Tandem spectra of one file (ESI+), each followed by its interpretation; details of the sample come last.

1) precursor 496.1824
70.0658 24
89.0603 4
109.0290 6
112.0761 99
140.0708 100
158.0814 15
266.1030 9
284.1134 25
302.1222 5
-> Formula candidates: C23H30NO11+ 0.88. Under C23H30NO11+: fragment formulas: 284.1134 C13H18NO6+, 266.1030 C13H16NO5+, 158.0814 C7H12NO3+, 109.0290 C6H5O2+, 89.0603 C4H9O2+. Retention 11.2 min.

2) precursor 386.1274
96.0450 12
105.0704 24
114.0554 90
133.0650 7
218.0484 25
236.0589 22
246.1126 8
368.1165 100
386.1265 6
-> Formula candidates: C17H24NO7S+ 0.88; C20H21ClN3O3+ 0.11. If right, neutral C17H23NO7S, [M+H]+. Under C17H24NO7S+: fragments: 368.1165 C17H22NO6S+, 246.1126 C14H16NO3+, 236.0589 C8H14NO5S+, 218.0484 C8H12NO4S+, 133.0650 C9H9O+, 114.0554 C5H8NO2+, 105.0704 C8H9+, 96.0450 C5H6NO+. Mass differences fit H2O to 368.1165. Retention 9.4 min.

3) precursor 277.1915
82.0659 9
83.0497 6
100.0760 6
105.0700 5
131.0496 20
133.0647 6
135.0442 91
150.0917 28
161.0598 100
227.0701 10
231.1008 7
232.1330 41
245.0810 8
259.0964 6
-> Formula candidates: C16H25N2O2+ 0.64. If right, neutral C16H24N2O2, [M+H]+. Under C16H25N2O2+: main product ions: 232.1330 C14H18NO2+, 161.0598 C10H9O2+, 150.0917 C9H12NO+, 135.0442 C8H7O2+, 133.0647 C9H9O+, 131.0496 C9H7O+, 105.0700 C8H9+, 100.0760 C5H10NO+, 83.0497 C5H7O+, 82.0659 C5H8N+. Mass differences fit C2H7N to 232.1330. Retention 12.8 min.

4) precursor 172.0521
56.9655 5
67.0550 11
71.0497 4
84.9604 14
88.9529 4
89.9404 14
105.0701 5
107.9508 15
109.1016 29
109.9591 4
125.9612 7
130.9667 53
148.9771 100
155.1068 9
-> No confident match or formula. Retention 10.5 min.

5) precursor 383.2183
96.0450 5 C5H6NO+
105.0704 11 C8H9+
111.0445 25 C6H7O2+
114.0554 22 C5H8NO2+
128.0709 24 C6H10NO2+
133.0649 5 C9H9O+
188.0918 5 C8H14NO4+
246.1126 5
264.1232 24 C14H18NO4+
278.1390 100 C15H20NO4+
296.1492 8 C15H22NO5+
306.1335 5 C16H20NO5+
320.1496 62 C17H22NO5+
338.1601 58 C17H24NO6+
-> Tentative composition C19H31N2O6+. Retention 13.4 min.

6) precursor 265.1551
98.0605 7 C5H8NO+
105.0703 11 C8H9+
116.0710 26 C5H10NO2+
248.1282 100 C14H18NO3+
-> Tentatively 5-amino-5-oxo-2-(3-phenylpropylamino)pentanoic acid, NC(=O)CCC(NCCCc1ccccc1)C(=O)O or a related isomer (C14H20N2O3, [M+H]+). Retention 11.4 min.
Possible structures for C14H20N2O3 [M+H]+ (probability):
  0.32 5-amino-5-oxo-2-(3-phenylpropylamino)pentanoic acid, NC(=O)CCC(NCCCc1ccccc1)C(=O)O
  0.68 none of these

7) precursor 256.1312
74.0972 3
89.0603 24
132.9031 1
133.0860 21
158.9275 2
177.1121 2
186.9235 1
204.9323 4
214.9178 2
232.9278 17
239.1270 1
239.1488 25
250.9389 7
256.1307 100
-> The ion is C14H19NNaO2+. Another ion of the same compound would help confirm this. Retention 11.7 min.

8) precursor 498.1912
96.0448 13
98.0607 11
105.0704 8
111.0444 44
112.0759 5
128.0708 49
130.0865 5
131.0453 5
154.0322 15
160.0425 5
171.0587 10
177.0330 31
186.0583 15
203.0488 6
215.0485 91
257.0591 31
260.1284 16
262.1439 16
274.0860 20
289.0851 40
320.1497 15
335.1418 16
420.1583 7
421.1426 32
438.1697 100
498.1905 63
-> Formula candidates: C22H32N3O8S+ 0.78. If right, neutral C22H31N3O8S, [M+H]+. Under C22H32N3O8S+: assigned ions: 438.1697 C20H28N3O6S+, 421.1426 C20H25N2O6S+, 420.1583 C20H26N3O5S+, 320.1497 C17H22NO5+, 289.0851 C11H17N2O5S+, 274.0860 C10H16N3O4S+, 262.1439 C15H20NO3+, 260.1284 C15H18NO3+, 257.0591 C10H13N2O4S+, 186.0583 C8H12NO2S+, 171.0587 C7H11N2OS+, 160.0425 C6H10NO2S+, 154.0322 C7H8NOS+, 131.0453 C4H7N2O3+, 130.0865 C6H12NO2+, 128.0708 C6H10NO2+, 112.0759 C6H10NO+, 111.0444 C6H7O2+, 105.0704 C8H9+, 98.0607 C5H8NO+, 96.0448 C5H6NO+. Mass differences fit C2H4O2 to 438.1697. Retention 11.3 min.

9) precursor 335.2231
73.0292 8 C3H5O2+
80.0551 14
87.0448 5 C4H7O2+
89.0603 100
102.0681 13
124.0810 11
133.0862 66
146.0938 4
155.0993 9
177.1124 29
199.1255 11
221.1382 11
243.1517 5
318.1962 51
318.6967 7
-> Likely formula C20H30O4 ([M+H]+, ion C20H31O4+). Retention 10.8 min.
Possible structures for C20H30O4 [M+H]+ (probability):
  0.27 Prostaglandin J2, CCCCCC(O)C=CC1C(=O)C=CC1CC=CCCCC(=O)O
  0.73 none of these

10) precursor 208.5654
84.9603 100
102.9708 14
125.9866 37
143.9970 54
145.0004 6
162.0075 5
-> Reads as inorganic or metal-containing ion. Retention 9.9 min.

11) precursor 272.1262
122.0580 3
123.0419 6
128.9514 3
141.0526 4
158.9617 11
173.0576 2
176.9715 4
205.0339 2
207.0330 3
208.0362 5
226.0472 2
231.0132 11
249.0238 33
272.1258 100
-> The ion is C14H19NNaO3+. Another ion of the same compound would help confirm this. Retention 13.4 min.

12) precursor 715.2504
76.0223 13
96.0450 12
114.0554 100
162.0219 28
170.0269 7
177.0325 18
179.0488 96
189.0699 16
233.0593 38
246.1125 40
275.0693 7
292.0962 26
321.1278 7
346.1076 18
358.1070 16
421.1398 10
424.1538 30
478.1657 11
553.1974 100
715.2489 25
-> Mass differences fit C6H10O5 to 553.1974. Low-mass fragments fit 114.0554 C5H8NO2+. Retention 10.9 min.

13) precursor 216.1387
67.0550 9 C5H7+
84.0814 23 C5H10N+
105.0703 22 C8H9+
133.0650 100 C9H9O+
151.9386 6
162.0912 9 C10H12NO+
181.1222 5
216.1398 36 precursor
-> Likely formula C14H17NO ([M+H]+, ion C14H18NO+). Retention 11.7 min.

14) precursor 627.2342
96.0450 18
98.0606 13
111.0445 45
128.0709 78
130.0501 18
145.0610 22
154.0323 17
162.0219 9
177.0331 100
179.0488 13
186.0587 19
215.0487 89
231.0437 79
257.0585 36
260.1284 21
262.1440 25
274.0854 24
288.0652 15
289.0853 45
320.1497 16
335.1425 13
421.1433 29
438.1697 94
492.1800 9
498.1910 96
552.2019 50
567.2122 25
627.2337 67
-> Formula candidates: C27H39N4O11S+ 0.16. Mass differences fit C2H4O2 to 567.2122, C2H5NO2 to 552.2019, C5H7NO3 to 498.1910. Low-mass fragments fit 145.0610 C5H9N2O3+, 130.0501 C5H8NO3+, 128.0709 C6H10NO2+, 111.0445 C6H7O2+, 98.0606 C5H8NO+. Retention 11.7 min.

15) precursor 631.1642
365.0634 9 C18H14NaO7+
395.0757 6 C21H15O8+
449.0853 3 C22H18NaO9+
467.0966 11 C22H20NaO10+
485.1059 31 C22H22NaO11+
511.1213 3 C24H24NaO11+
631.1641 100 precursor
-> Tentatively COc1cc(-c2cc(=O)c3c(O)c(C4OC(CO)C(O)C(O)C4OC4OC(C)C(O)C(O)C4O)c(O)cc3o2)ccc1O or a related isomer (C28H32O15, [M+Na]+). Likely class: Flavonoids. Retention 10.4 min.
Possible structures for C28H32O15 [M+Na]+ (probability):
  0.10 COc1cc(-c2cc(=O)c3c(O)c(C4OC(CO)C(O)C(O)C4OC4OC(C)C(O)C(O)C4O)c(O)cc3o2)ccc1O
  0.90 none of these

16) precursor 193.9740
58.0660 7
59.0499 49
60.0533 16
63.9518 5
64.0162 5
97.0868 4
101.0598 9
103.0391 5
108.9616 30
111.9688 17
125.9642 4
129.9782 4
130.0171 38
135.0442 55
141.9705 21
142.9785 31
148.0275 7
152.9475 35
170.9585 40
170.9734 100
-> Unknown. Retention 12.1 min.

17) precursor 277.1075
82.0658 26
83.0498 14 C5H7O+
100.0762 11
105.0703 11 C8H9+
131.0495 19 C9H7O+
133.0652 14 C9H9O+
135.0443 76 C8H7O2+
150.0915 48
161.0599 82 C10H9O2+
227.0710 9 C14H11O3+
231.1015 4 C14H15O3+
232.1334 100
245.0805 6 C14H13O4+
259.0967 5 C15H15O4+
277.1078 22 precursor
-> The ion is C15H17O5+. Likely class: Kavalactones. Retention 12.8 min.

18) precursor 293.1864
60.0565 5
105.0703 4 C8H9+
116.0711 16 C5H10NO2+
228.9137 50
246.9252 8
248.1285 100 C14H18NO3+
-> Likely formula C16H24N2O3 ([M+H]+, ion C16H25N2O3+). Retention 11.4 min.

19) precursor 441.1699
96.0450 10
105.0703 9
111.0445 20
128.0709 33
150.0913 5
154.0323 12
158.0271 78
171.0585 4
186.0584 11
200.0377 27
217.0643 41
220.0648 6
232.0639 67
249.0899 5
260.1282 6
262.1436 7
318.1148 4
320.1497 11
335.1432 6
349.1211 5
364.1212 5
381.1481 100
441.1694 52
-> Formula candidates: C20H29N2O7S+ 0.85. If right, neutral C20H28N2O7S, [M+H]+. Under C20H29N2O7S+: fragment formulas: 381.1481 C18H25N2O5S+, 364.1212 C18H22NO5S+, 335.1432 C17H23N2O3S+, 320.1497 C17H22NO5+, 262.1436 C15H20NO3+, 260.1282 C15H18NO3+, 249.0899 C9H17N2O4S+, 232.0639 C9H14NO4S+, 220.0648 C8H14NO4S+, 200.0377 C8H10NO3S+, 186.0584 C8H12NO2S+, 171.0585 C7H11N2OS+, 158.0271 C6H8NO2S+, 154.0323 C7H8NOS+, 150.0913 C9H12NO+, 128.0709 C6H10NO2+, 111.0445 C6H7O2+, 105.0703 C8H9+, 96.0450 C5H6NO+. Mass differences fit C2H4O2 to 381.1481. Retention 11.3 min.

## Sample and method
Organism or sample type: Piper methysticum
Mass spectrometer: Q Exactive
Study design: Leaf and stem tissues of five Piper species were profiled by untargeted mass spectrometry to chemotype them. Two cultivars of Piper methysticum are included. The design compares plant organs and species.
Run details: material: leaf; strain: Issa
Study: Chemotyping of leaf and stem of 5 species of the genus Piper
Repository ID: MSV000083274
